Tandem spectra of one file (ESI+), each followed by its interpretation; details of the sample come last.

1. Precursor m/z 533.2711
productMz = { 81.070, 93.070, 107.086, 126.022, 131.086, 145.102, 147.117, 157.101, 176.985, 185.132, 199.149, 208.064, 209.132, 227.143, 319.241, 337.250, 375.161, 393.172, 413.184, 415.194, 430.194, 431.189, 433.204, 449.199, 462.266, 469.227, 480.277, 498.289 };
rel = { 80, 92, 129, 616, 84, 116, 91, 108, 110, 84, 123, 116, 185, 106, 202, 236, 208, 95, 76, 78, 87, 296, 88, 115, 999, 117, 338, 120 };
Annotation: Ion formula probably C25H37N6O7+. This spectrum alone may not be enough to confirm it. Retention time: 7.0 min.
Peak formulas, by exact mass: 81.070 = C6H9+; 93.070 = C7H9+; 107.086 = C8H11+; 131.086 = C10H11+; 145.102 = C11H13+; 147.117 = C11H15+; 157.101 = C12H13+; 185.132 = C14H17+; 199.149 = C15H19+; 208.064 = C13H8N2O+•; 209.132 = C16H17+; 227.143 = C16H19O+; 337.250 = C22H31N3+•; 375.161 = C13H23N6O7+ loss of C12H14; 415.194 = C16H27N6O7+ loss of C9H10
Possible structures for C25H36N6O7 [M+H]+ (probability): 0.27 CC(C)C(NC(=O)CN)C(=O)NC(CC(N)=O)C(=O)NC(Cc1ccccc1)C(=O)N1CCCC1C(=O)O; 0.73 something else

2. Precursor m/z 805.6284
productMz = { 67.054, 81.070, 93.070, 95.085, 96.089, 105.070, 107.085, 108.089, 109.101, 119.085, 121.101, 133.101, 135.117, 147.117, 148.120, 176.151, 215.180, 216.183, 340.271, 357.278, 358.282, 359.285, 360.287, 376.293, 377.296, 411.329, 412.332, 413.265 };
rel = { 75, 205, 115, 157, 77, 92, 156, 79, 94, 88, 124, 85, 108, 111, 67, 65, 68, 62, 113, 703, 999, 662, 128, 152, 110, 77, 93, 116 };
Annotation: Low-mass fragments fit 147.117 C11H15+, 135.117 C10H15+, 133.101 C10H13+, 121.101 C9H13+, 119.085 C9H11+, 109.101 C8H13+, 107.085 C8H11+, 105.070 C8H9+, 95.085 C7H11+, 93.070 C7H9+, 81.070 C6H9+, 67.054 C5H7+. No confident formula. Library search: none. Retention time: 6.9 min.

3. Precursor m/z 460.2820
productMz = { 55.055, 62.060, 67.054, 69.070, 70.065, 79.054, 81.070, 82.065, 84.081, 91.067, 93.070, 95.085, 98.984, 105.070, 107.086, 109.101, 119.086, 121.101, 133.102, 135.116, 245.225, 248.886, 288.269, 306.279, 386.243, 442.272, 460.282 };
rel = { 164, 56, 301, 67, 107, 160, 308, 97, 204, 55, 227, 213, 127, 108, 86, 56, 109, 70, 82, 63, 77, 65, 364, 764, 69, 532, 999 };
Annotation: Probably LPE O-18:4, C23H42NO6P, as [M+H]+. Retention time: 7.1 min.
Peak formulas, by exact mass: 55.055 = C4H7+; 62.060 = C2H8NO+; 67.054 = C5H7+; 69.070 = C5H9+; 70.065 = C4H8N+; 79.054 = C6H7+; 81.070 = C6H9+; 82.065 = C5H8N+; 84.081 = C5H10N+; 93.070 = C7H9+; 95.085 = C7H11+; 98.984 = H4O4P+; 105.070 = C8H9+; 107.086 = C8H11+; 109.101 = C8H13+; 119.086 = C9H11+; 121.101 = C9H13+; 133.102 = C10H13+; 135.116 = C10H15+; 288.269 = C20H34N+ loss of C3H9O6P; 306.279 = C20H36NO+ loss of C3H7O5P; 442.272 = C23H41NO5P+ loss of H2O; 460.282 = precursor

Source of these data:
Sample origin: Mus musculus
Mass spectrometer: Q Exactive
Material: cecum
Extract: 70% methanol
Study: BAAT knockout mouse metabolome
Tags: Mouse, bile acid, BAAT
